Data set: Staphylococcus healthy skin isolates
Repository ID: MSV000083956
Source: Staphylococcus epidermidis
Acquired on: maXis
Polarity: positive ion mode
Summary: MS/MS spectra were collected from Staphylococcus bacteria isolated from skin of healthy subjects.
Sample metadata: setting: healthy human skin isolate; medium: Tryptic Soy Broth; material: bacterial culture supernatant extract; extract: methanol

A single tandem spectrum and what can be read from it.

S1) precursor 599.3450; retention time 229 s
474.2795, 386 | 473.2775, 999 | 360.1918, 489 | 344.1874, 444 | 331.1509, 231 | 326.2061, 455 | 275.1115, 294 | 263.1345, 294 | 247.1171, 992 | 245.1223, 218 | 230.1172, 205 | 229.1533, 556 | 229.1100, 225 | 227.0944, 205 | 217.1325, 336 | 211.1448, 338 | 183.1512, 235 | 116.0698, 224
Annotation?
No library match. Formula: undetermined. Small ions: 116.0698 C5H10NO2+.
